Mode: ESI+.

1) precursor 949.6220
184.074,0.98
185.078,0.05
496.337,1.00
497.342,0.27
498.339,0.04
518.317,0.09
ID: Tentative composition C52H90N2O11P+. This ion alone may not settle the call. It comes off at 389 s.

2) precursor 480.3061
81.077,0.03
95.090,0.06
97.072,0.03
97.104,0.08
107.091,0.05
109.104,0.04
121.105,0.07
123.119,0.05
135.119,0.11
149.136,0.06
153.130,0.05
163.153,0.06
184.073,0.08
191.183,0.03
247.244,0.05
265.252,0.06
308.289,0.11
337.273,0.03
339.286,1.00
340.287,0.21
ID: The ion is C23H47NO7P+. This scan alone may not settle the call. It comes off at 398 s.

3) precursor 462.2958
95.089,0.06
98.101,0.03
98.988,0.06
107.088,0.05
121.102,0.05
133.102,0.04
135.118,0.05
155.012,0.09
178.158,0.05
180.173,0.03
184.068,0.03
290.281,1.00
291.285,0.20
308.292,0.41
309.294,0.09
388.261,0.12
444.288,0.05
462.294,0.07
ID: Tentative composition C23H45NO6P+. This scan alone may not settle the call. It comes off at 390 s.

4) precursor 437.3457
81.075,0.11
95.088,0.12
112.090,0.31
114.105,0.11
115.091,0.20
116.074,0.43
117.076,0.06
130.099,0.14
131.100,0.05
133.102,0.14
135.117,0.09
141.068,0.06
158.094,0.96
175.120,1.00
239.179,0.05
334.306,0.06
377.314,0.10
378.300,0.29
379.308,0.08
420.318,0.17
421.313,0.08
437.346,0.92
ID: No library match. No confident formula. By mass alone: 135.117 C10H15+, 133.102 C10H13+. It comes off at 393 s.

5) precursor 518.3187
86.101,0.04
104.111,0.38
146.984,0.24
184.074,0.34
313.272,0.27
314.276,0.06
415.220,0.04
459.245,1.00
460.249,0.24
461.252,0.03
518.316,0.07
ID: The ion is C24H50NNaO7P+. This scan alone may not settle the call. It comes off at 394 s.

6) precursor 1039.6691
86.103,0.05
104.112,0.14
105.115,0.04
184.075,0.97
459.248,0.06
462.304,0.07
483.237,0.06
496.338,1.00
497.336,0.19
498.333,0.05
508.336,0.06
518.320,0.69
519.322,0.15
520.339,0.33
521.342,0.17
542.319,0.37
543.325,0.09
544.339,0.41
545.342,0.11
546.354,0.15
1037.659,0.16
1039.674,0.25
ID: The ion is C52H101N2O14P2+. This ion alone may not settle the call. It comes off at 390 s.

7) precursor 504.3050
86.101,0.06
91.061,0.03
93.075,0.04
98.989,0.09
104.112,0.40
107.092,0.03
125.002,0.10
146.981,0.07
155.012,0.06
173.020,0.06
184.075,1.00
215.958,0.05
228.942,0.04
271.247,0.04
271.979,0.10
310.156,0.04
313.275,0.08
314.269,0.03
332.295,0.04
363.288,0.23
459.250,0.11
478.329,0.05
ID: Tentative composition C25H47NO7P+. It comes off at 394 s.

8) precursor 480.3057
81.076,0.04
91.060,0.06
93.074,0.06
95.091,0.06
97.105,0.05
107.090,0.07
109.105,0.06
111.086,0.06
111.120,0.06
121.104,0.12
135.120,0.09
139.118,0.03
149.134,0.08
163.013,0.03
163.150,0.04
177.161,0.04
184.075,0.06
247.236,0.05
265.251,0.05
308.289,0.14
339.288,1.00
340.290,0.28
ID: The ion is C23H47NO7P+. This scan alone may not settle the call. It comes off at 397 s.

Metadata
Sample origin: Mus musculus
MS platform: maXis 4G
Preparation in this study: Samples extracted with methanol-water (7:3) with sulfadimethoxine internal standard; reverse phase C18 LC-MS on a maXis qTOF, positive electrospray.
Extract: methanol-water (7:3)
Material: ileum
Treatment: taurocholic acid gavage
Title: Bile acids gavage experiment
Repository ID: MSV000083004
